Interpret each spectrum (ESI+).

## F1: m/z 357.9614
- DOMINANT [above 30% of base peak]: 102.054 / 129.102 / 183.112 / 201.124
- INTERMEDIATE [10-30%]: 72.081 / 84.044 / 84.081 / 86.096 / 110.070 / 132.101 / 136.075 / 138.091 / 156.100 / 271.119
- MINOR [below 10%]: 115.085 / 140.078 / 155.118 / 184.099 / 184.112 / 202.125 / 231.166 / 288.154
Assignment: Fragments with one fitting formula: 155.118 C8H15N2O+, 115.085 C5H11N2O+, 102.054 C4H8NO2+, 86.096 C5H12N+, 84.081 C5H10N+, 84.044 C4H6NO+, 72.081 C4H10N+. Formula: undetermined. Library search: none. It comes off at 143 s.

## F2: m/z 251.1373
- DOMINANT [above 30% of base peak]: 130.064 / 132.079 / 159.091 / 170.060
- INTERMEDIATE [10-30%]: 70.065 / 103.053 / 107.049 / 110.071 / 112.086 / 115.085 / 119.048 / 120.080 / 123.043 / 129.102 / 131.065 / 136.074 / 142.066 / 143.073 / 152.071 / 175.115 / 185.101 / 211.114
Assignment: Fragments with one fitting formula: 115.085 C5H11N2O+, 70.065 C4H8N+. Candidate ion formulas, none certain: C13H19N2O3+ (75% of fragment height). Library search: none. It comes off at 150 s.

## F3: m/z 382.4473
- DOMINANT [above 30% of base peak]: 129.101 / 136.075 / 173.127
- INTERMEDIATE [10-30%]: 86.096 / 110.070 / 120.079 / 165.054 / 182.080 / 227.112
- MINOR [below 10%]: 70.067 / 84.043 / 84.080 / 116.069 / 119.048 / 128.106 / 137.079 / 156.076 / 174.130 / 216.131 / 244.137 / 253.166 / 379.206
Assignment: Fragments with one fitting formula: 116.069 C5H10NO2+, 86.096 C5H12N+, 84.080 C5H10N+. Formula: undetermined. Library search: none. It comes off at 153 s.

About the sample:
Organism: Mus musculus
Mass spectrometer: impact
Study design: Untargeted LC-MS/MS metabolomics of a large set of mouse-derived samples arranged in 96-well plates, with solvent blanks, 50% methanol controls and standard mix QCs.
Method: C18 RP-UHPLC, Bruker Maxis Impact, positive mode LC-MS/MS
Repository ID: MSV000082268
